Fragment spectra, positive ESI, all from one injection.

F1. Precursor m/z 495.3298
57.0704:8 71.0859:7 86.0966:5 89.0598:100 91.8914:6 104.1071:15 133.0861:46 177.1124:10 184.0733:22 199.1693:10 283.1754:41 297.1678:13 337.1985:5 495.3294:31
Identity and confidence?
Best ion formula, uncertain: C26H48NaO7+. RT = 6.5 min.
Assigned peaks: 495.3294: precursor; 337.1985: C17H30NaO5+; 297.1678: C14H26NaO5+; 283.1754: C12H27O7+; 199.1693: C12H23O2+; 184.0733: C9H12O4+•; 71.0859: C5H11+; 57.0704: C4H9+

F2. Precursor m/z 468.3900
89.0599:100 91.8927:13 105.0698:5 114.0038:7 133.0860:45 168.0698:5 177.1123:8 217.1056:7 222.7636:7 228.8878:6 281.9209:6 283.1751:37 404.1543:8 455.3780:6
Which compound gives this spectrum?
Likely formula C24H50O7 ([M+NH4]+, ion C24H54NO7+). Class: Organooxygen compounds. This scan alone may not settle the call. RT = 6.7 min.
Assigned peaks: 283.1751: C12H27O7+; 105.0698: C8H9+
Ranked candidates for C24H50O7 [M+NH4]+: Hexaethylene glycol monododecyl ether, CCCCCCCCCCCCOCCOCCOCCOCCOCCOCCO (0.12); CCCCCCCCCCC(C)OCCOCCOCCOCCOCCOCCO (in silico) (0.04); CCCCCCCC(CCCC)OCCOCCOCCOCCOCCOCCO (0.04); something else (0.80)

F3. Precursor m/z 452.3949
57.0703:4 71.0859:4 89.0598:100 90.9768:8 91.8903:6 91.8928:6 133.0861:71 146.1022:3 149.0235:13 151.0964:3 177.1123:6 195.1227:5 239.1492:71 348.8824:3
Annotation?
Likely CCCCCCCCCCCCCCOCCOCCOCCOCCOCCO or a close isomer (C24H50O6, [M+NH4]+). Class: Organooxygen compounds. RT = 6.6 min.
Assigned peaks: 239.1492: C10H23O6+; 195.1227: C8H19O5+; 71.0859: C5H11+; 57.0703: C4H9+
Ranked candidates for C24H50O6 [M+NH4]+: CCCCCCCCCCCCCCOCCOCCOCCOCCOCCO (0.73); something else (0.27)

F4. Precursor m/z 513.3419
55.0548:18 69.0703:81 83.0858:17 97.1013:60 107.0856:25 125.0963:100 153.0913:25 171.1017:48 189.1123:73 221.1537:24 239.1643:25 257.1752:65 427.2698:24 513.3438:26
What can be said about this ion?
Best ion formula, uncertain: C28H49O8+. RT = 6.6 min.
Assigned peaks: 513.3438: precursor; 427.2698: C23H39O7+ (C5H10O lost); 257.1752: C14H25O4+; 239.1643: C14H23O3+; 221.1537: C14H21O2+; 189.1123: C9H17O4+; 171.1017: C9H15O3+; 153.0913: C9H13O2+; 125.0963: C8H13O+; 107.0856: C8H11+; 97.1013: C7H13+; 83.0858: C6H11+; 69.0703: C5H9+; 55.0548: C4H7+

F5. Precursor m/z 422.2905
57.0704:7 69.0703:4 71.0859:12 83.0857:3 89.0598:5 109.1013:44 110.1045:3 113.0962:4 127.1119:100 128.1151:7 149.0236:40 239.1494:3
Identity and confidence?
Likely formula C24H36O5 ([M+NH4]+, ion C24H40NO5+). RT = 6.4 min.
Assigned peaks: 149.0236: C8H5O3+; 127.1119: C8H15O+; 109.1013: C8H13+; 71.0859: C5H11+; 57.0704: C4H9+
Ranked candidates for C24H36O5 [M+NH4]+: CCCCC(CC)COC(=O)c1ccccc1C(=O)OCC(CC)CCC(C)=O (in silico) (0.11); something else (0.89)

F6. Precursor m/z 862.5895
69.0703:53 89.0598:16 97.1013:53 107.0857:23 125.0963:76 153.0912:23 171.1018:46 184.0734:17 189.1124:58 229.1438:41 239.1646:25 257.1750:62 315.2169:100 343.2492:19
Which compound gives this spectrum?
Small ions: 171.1018 C9H15O3+, 153.0912 C9H13O2+, 125.0963 C8H13O+, 107.0857 C8H11+, 97.1013 C7H13+, 89.0598 C4H9O2+, 69.0703 C5H9+. Commonly read as 89.0598 (polyethylene glycol unit), though other structures fit. RT = 6.7 min

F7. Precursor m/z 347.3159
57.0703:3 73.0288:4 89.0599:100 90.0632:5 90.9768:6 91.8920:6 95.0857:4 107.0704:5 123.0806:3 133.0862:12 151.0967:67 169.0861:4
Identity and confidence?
Likely 2-[2-(2-tetradecoxyethoxy)ethoxy]ethanol, CCCCCCCCCCCCCCOCCOCCOCCO or a close isomer (C20H42O4, [M+H]+). RT = 6.5 min.
Assigned peaks: 151.0967: C6H15O4+; 107.0704: C4H11O3+; 73.0288: C3H5O2+
Ranked candidates for C20H42O4 [M+H]+: 2-[2-(2-tetradecoxyethoxy)ethoxy]ethanol, CCCCCCCCCCCCCCOCCOCCOCCO (0.73); something else (0.27)

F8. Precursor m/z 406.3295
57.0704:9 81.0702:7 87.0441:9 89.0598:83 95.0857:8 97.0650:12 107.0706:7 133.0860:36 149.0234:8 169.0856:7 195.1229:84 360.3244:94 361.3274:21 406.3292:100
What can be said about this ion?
Best ion formula, uncertain: C23H45NNaO3+. RT = 6.8 min.
Assigned peaks: 406.3292: precursor; 360.3244: C22H43NNaO+ (CH2O2 lost); 169.0856: C9H13O3+; 107.0706: C4H11O3+; 97.0650: C6H9O+; 95.0857: C7H11+; 87.0441: C4H7O2+; 81.0702: C6H9+; 57.0704: C4H9+

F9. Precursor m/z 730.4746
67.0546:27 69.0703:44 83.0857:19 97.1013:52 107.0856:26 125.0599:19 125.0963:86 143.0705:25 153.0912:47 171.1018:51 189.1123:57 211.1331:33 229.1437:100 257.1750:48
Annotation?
Best ion formula, uncertain: C38H68NO12+. RT = 6.8 min.
Assigned peaks: 257.1750: C14H25O4+; 229.1437: C12H21O4+; 211.1331: C12H19O3+; 189.1123: C9H17O4+; 171.1018: C9H15O3+; 153.0912: C9H13O2+; 143.0705: C7H11O3+; 125.0963: C8H13O+; 125.0599: C7H9O2+; 107.0856: C8H11+; 97.1013: C7H13+; 83.0857: C6H11+; 69.0703: C5H9+; 67.0546: C5H7+

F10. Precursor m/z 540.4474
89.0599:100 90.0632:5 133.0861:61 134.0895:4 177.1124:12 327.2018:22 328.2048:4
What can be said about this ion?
Tentatively CCCCCCCCCCCCCCOCCOCCOCCOCCOCCOCCOCCO or a related isomer (C28H58O8, [M+NH4]+). Class: Organooxygen compounds. RT = 6.4 min.
Assigned peaks: 327.2018: C14H31O8+
Ranked candidates for C28H58O8 [M+NH4]+: CCCCCCCCCCCCCCOCCOCCOCCOCCOCCOCCOCCO (0.60); something else (0.40)

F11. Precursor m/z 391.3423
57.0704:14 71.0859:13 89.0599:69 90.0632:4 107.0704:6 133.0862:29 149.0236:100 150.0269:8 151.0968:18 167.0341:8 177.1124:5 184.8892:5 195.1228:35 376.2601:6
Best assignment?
Composition C22H47O5+; not identified further. Class: Organooxygen compounds. RT = 6.5 min.
Assigned peaks: 195.1228: C8H19O5+; 151.0968: C6H15O4+; 107.0704: C4H11O3+; 71.0859: C5H11+; 57.0704: C4H9+

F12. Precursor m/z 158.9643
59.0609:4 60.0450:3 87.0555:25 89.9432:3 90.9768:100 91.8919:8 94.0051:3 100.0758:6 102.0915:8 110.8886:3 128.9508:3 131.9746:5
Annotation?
Reads as inorganic or metal-containing ion. RT = 6.7 min

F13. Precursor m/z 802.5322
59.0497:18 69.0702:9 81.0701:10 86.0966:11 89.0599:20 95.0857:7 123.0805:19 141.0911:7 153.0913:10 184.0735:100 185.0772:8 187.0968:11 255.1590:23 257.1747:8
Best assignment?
Small ions: 153.0913 C9H13O2+, 141.0911 C8H13O2+, 123.0805 C8H11O+, 95.0857 C7H11+, 89.0599 C4H9O2+, 86.0966 C5H12N+, 81.0701 C6H9+, 69.0702 C5H9+, 59.0497 C3H7O+. Commonly read as 89.0599 (polyethylene glycol unit), though other structures fit. RT = 6.4 min

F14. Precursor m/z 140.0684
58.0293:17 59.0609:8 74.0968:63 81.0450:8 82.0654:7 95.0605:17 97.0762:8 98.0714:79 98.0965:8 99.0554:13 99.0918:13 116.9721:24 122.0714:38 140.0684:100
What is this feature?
Small ions: 99.0554 C4H7N2O+, 98.0714 C4H8N3+, 95.0605 C5H7N2+, 81.0450 C4H5N2+, 59.0609 C2H7N2+, 58.0293 C2H4NO+. RT = 6.8 min

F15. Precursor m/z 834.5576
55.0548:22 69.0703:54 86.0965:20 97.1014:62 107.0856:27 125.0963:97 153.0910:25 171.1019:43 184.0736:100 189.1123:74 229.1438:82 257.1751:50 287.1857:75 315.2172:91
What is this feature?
Small ions: 171.1019 C9H15O3+, 125.0963 C8H13O+, 107.0856 C8H11+, 97.1014 C7H13+, 86.0965 C5H12N+, 69.0703 C5H9+, 55.0548 C4H7+. RT = 6.4 min

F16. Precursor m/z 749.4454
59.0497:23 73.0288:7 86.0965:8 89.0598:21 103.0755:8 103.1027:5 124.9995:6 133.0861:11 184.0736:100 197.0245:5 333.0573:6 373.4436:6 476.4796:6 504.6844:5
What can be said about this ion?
Small ions: 133.0861 C6H13O3+, 103.0755 C5H11O2+, 89.0598 C4H9O2+, 86.0965 C5H12N+, 73.0288 C3H5O2+, 59.0497 C3H7O+. Commonly read as 89.0598 (polyethylene glycol unit), though other structures fit. RT = 7.0 min

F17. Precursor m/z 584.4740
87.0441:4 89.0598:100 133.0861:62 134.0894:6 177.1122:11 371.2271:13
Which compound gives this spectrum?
Tentatively CCCCCCCCCCCCCCOCCOCCOCCOCCOCCOCCOCCOCCO or a related isomer (C30H62O9, [M+NH4]+). Class: Organooxygen compounds. RT = 6.4 min.
Assigned peaks: 371.2271: C16H35O9+; 177.1122: C8H17O4+; 133.0861: C6H13O3+; 89.0598: C4H9O2+; 87.0441: C4H7O2+
Ranked candidates for C30H62O9 [M+NH4]+: CCCCCCCCCCCCCCOCCOCCOCCOCCOCCOCCOCCOCCO (0.60); something else (0.40)

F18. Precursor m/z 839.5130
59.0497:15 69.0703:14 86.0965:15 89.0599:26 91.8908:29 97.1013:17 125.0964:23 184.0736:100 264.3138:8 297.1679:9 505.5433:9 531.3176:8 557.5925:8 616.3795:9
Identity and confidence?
Small ions: 125.0964 C8H13O+, 97.1013 C7H13+, 89.0599 C4H9O2+, 86.0965 C5H12N+, 69.0703 C5H9+, 59.0497 C3H7O+. Commonly read as 89.0599 (polyethylene glycol unit), though other structures fit. RT = 6.4 min

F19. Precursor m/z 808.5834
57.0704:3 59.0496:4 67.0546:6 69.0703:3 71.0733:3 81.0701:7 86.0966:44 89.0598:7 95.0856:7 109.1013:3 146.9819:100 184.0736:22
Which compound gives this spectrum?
Best ion formula, uncertain: C44H84NNaO8P+. RT = 6.6 min.
Assigned peaks: 146.9819: C2H5NaO4P+; 95.0856: C7H11+; 86.0966: C5H12N+; 81.0701: C6H9+; 67.0546: C5H7+; 59.0496: C3H7O+

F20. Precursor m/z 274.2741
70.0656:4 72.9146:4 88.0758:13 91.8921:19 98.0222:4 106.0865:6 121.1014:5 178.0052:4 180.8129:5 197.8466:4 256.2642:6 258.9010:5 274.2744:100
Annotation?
Composition C16H36NO2+; not identified further. RT = 6.4 min

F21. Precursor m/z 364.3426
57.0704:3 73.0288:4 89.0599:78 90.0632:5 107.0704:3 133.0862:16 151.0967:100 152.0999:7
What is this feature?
Tentatively 2-[2-(2-tetradecoxyethoxy)ethoxy]ethanol, CCCCCCCCCCCCCCOCCOCCOCCO or a related isomer (C20H42O4, [M+NH4]+). Class: Organooxygen compounds. RT = 6.5 min.
Assigned peaks: 151.0967: C6H15O4+
Ranked candidates for C20H42O4 [M+NH4]+: 2-[2-(2-tetradecoxyethoxy)ethoxy]ethanol, CCCCCCCCCCCCCCOCCOCCOCCO (0.52); 2-[2-(2-tetradecan-2-yloxyethoxy)ethoxy]ethanol, CCCCCCCCCCCCC(C)OCCOCCOCCO (0.05); something else (0.43)

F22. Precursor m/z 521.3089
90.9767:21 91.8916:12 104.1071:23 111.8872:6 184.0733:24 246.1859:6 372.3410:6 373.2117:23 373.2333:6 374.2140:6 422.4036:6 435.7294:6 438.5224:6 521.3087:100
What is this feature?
Small ions: 104.1071 C5H14NO+. Commonly read as 104.1071 (choline), though other structures fit. RT = 6.4 min

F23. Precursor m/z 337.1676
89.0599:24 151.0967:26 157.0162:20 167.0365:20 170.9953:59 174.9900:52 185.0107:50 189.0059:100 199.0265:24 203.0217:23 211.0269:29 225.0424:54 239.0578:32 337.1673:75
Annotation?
Reads as metal adduct ion. RT = 6.5 min

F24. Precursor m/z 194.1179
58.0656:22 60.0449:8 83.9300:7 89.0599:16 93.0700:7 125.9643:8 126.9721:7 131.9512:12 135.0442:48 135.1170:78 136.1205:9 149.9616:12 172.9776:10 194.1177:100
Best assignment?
Best ion formula, uncertain: C11H16NO2+. RT = 6.4 min.
Assigned peaks: 194.1177: precursor; 135.1170: C10H15+ (CHNO2 lost); 135.0442: C8H7O2+ (C3H9N lost); 93.0700: C7H9+; 60.0449: C2H6NO+; 58.0656: C3H8N+
Ranked candidates: (3-carboxyphenyl)methyl-trimethylazanium, C[N+](C)(C)Cc1cccc(C(=O)O)c1 as [M]+ (0.30); (4-carboxyphenyl)methyl-trimethylazanium, C[N+](C)(C)Cc1ccc(C(=O)O)cc1 as [M]+ (0.17); 1,3-Benzodioxolylbutanamine, CCC(N)Cc1ccc2c(c1)OCO2 as [M+H]+ (0.07); something else (0.46)

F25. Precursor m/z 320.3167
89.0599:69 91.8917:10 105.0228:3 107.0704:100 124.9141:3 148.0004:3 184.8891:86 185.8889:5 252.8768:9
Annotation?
Best ion formula, uncertain: C18H42NO3+. Another ion of the same compound would help confirm this. RT = 6.6 min.
Assigned peaks: 107.0704: C4H11O3+

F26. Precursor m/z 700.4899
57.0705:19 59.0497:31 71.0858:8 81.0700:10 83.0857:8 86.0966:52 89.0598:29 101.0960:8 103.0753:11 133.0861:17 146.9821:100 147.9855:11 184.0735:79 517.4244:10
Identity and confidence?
Likely formula C36H72NO8P ([M+Na]+, ion C36H72NNaO8P+). Class: Glycerophospholipids. RT = 6.9 min.
Assigned peaks: 146.9821: C2H5NaO4P+; 103.0753: C5H11O2+; 101.0960: C6H13O+; 86.0966: C5H12N+; 83.0857: C6H11+; 81.0700: C6H9+; 71.0858: C5H11+; 59.0497: C3H7O+; 57.0705: C4H9+

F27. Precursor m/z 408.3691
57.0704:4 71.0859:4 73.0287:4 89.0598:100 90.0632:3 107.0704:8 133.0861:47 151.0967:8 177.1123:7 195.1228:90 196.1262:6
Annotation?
Tentatively 2-[2-[2-(2-tetradecoxyethoxy)ethoxy]ethoxy]ethanol, CCCCCCCCCCCCCCOCCOCCOCCOCCO or a related isomer (C22H46O5, [M+NH4]+). Class: Organooxygen compounds. RT = 6.5 min.
Assigned peaks: 195.1228: C8H19O5+; 151.0967: C6H15O4+; 107.0704: C4H11O3+; 71.0859: C5H11+; 57.0704: C4H9+
Ranked candidates for C22H46O5 [M+NH4]+: 2-[2-[2-(2-tetradecoxyethoxy)ethoxy]ethoxy]ethanol, CCCCCCCCCCCCCCOCCOCCOCCOCCO (0.64); something else (0.36)

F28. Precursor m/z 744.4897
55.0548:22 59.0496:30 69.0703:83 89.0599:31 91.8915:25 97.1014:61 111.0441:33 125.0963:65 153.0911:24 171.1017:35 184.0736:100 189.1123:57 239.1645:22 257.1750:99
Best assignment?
Small ions: 171.1017 C9H15O3+, 153.0911 C9H13O2+, 125.0963 C8H13O+, 111.0441 C6H7O2+, 97.1014 C7H13+, 89.0599 C4H9O2+, 69.0703 C5H9+, 59.0496 C3H7O+, 55.0548 C4H7+. Commonly read as 89.0599 (polyethylene glycol unit), though other structures fit. RT = 7.0 min

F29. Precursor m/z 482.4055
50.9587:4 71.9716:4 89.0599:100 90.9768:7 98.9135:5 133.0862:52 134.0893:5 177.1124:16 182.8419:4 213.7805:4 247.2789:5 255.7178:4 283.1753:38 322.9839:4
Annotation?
Likely formula C25H52O7 ([M+NH4]+, ion C25H56NO7+). Class: Organooxygen compounds. This scan alone may not settle the call. RT = 6.9 min.
Assigned peaks: 283.1753: C12H27O7+
Ranked candidates for C25H52O7 [M+NH4]+: CCCCCCCCCCCCCOCCOCCOCCOCCOCCOCCO (0.22); CCCCCCCCCCCC(C)OCCOCCOCCOCCOCCOCCO (in silico) (0.06); something else (0.72)

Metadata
Organism: Mus musculus
Acquired on: Q Exactive
Material: serum
Method: C18 positive mode DDA Q Exactive
Title: Maternal Infant Mouse Antibiotics
Tags: antibiotics, milk
